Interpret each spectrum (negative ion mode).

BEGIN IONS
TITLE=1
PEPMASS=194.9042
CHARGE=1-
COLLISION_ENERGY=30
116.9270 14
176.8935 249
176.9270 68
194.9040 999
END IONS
Reads as inorganic or metal-containing ion. (p = 0.80). tR 2 s.

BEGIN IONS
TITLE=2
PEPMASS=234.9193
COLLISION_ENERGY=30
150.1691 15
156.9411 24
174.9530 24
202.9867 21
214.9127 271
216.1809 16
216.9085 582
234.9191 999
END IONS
Neutral losses: H2O to 216.9085, HF to 214.9127. No formula scored well. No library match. tR 3 s.

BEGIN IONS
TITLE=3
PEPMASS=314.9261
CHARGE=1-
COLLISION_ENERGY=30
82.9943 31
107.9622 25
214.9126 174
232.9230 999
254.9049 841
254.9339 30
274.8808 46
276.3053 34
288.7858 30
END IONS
Reads as inorganic or metal-containing ion. (p = 0.80). tR 4 s.

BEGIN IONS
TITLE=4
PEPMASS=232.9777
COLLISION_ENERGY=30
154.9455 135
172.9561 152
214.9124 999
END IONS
Reads as inorganic or metal-containing ion. (p = 0.80) The spectrum may be mixed. tR 6 s.

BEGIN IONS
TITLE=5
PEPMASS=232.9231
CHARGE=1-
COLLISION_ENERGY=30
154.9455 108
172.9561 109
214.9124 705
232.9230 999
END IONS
Reads as inorganic or metal-containing ion. (p = 0.80). tR 9 s.

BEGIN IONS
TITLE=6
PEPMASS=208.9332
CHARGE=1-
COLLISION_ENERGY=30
124.8105 145
154.9452 656
172.9563 999 C7H3Cl2O- (loss of HCl)
END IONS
C7H4Cl3O-; most likely C7H5Cl3O as [M-H]-. No structure assigned. This scan alone may not settle the call. (p = 0.82). tR 11 s.

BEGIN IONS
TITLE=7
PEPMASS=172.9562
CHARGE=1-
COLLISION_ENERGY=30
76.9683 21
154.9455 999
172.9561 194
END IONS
Tentative composition C7H3Cl2O-. May be an in-source fragment. (p = 0.88). tR 13 s.

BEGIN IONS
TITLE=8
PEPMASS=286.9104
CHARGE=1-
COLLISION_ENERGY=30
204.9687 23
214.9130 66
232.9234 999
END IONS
Reads as metal adduct ion. (p = 0.62). tR 14 s.

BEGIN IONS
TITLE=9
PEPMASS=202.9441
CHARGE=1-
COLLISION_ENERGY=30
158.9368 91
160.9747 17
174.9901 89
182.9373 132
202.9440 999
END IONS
Reads as inorganic or metal-containing ion. (p = 0.80). tR 14 s.

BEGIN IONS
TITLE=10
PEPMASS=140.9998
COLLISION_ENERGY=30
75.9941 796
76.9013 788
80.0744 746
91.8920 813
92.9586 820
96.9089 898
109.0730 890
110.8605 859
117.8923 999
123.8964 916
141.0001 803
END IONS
Reads as inorganic or metal-containing ion. (p = 0.65) The spectrum may be mixed. tR 15 s.

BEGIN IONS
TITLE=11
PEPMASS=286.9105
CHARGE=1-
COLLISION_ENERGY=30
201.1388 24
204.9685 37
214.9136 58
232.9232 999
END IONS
Reads as metal adduct ion. (p = 0.62). tR 16 s.

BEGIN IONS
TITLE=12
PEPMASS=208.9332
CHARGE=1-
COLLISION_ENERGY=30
86.4574 184
89.1557 166
121.0275 194
154.9457 991
162.7027 148
164.5049 143
172.9562 999 C7H3Cl2O- (loss of HCl)
END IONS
C7H4Cl3O-; most likely C7H5Cl3O as [M-H]-. No structure assigned. This scan alone may not settle the call. (p = 0.82). tR 16 s.

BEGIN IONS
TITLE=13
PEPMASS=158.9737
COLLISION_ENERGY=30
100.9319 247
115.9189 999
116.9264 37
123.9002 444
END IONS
Reads as inorganic or metal-containing ion. (p = 0.80). tR 19 s.

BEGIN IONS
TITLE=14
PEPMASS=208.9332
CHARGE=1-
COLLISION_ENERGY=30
83.4677 137
97.9733 154
101.7326 148
139.4314 165
154.9460 999
172.9562 925 C7H3Cl2O- (loss of HCl)
201.4649 291
END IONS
C7H4Cl3O-; most likely C7H5Cl3O as [M-H]-. No structure assigned. This scan alone may not settle the call. (p = 0.77). tR 19 s.

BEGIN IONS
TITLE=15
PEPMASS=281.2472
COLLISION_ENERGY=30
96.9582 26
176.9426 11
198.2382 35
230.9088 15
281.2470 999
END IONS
Tentative composition C18H33O2-. tR 21 s.

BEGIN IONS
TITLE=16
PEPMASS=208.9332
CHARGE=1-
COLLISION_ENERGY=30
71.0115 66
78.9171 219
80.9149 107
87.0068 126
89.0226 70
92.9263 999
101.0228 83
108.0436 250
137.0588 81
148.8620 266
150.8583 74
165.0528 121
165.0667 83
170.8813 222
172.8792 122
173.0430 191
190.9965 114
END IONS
Reads as inorganic or metal-containing ion. (p = 0.80) The spectrum may be mixed. tR 22 s.

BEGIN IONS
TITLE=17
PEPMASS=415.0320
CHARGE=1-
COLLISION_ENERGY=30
135.0433 132
161.0226 559 C9H5O3-
173.0439 36
179.0332 60 C9H7O4-
335.0755 999 C16H15O8- (loss of SO3)
415.0321 481 C16H15O11S- precursor
END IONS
Tentative composition C16H15O11S-. (p = 0.58). tR 22 s.
Candidates for C16H16O11S [M-H]-, with the chance of each: O=C(C=Cc1ccc(O)c(O)c1)OC1CC(C(=O)O)=CC(O)C1OS(=O)(=O)O 27% | other 73%

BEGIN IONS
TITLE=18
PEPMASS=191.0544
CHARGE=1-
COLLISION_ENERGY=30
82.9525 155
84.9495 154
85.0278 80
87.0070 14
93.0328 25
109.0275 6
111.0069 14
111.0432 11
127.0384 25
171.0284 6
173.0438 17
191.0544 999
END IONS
Tentative composition C7H11O6-. tR 22 s.

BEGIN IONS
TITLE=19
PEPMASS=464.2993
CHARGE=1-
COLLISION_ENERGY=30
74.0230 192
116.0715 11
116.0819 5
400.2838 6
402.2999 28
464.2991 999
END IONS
Composition C26H42NO6-; not identified further. tR 23 s.

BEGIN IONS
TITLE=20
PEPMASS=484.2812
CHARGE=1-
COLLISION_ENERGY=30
74.0230 138
448.3045 999 C26H42NO5- (loss of HCl)
END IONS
Likely Glycoursodeoxycholic acid, CC(CCC(=O)NCC(=O)O)C1CCC2C3C(O)CC4CC(O)CCC4(C)C3CCC12C or a close isomer (C26H43NO5, [M+Cl]-). (p = 0.77). tR 23 s.
Candidates for C26H43NO5 [M+Cl]-, with the chance of each: Glycoursodeoxycholic acid, CC(CCC(=O)NCC(=O)O)C1CCC2C3C(O)CC4CC(O)CCC4(C)C3CCC12C 26% | Glycohyodeoxycholic acid, CC(CCC(=O)NCC(=O)O)C1CCC2C3CC(O)C4CC(O)CCC4(C)C3CCC12C 9% | glycodeoxycholic acid, CC(CCC(=O)NCC(=O)O)C1CCC2C3CCC4CC(O)CCC4(C)C3CC(O)C12C 9% | other 56%

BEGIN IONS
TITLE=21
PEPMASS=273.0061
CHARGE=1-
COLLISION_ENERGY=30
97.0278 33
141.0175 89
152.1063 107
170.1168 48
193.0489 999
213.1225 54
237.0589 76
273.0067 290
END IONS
Neutral losses: SO3 to 193.0489. Tentative formulas, best first: C10H9O7S-, score 0.22. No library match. tR 24 s.

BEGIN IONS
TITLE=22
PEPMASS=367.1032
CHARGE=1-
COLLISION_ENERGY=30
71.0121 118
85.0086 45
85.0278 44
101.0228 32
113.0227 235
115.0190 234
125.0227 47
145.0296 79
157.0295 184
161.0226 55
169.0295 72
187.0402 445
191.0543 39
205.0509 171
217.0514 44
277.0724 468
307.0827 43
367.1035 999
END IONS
Neutral losses: C6H10O5 to 205.0509, C6H12O6 to 187.0402. No formula scored well. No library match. tR 25 s.

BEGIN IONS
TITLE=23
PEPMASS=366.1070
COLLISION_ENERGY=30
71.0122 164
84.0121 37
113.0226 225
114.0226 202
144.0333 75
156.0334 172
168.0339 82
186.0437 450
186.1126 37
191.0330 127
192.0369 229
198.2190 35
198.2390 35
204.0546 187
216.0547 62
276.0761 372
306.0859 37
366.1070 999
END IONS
Neutral losses: C6H10O5 to 204.0546, C6H12O6 to 186.0437. No formula scored well. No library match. tR 25 s.

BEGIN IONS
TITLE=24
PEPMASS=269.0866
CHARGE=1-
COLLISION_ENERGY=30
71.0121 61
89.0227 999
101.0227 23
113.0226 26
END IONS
Composition C9H17O9-; not identified further. This scan alone may not settle the call. Much of the strong signal is not assigned to this ion. tR 25 s.

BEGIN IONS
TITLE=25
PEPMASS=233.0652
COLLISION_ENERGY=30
71.0123 61
93.0328 473
94.9788 58
99.0072 74 C4H3O3-
111.0436 89 C6H7O2-
113.0229 35
129.0177 24
173.0438 999 C7H9O5- (loss of C2H4O2)
188.9841 24
189.0544 24
197.1479 97
214.9138 26
233.0656 85 C9H13O7- precursor
END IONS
Tentative composition C9H13O7-. (p = 0.90). tR 26 s.

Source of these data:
Acquired on: Thermo Q Exactive Plus Orbitrap
Method: CSH, negative mode
Run type: pooled QC
Sample: material: Jejunum
Data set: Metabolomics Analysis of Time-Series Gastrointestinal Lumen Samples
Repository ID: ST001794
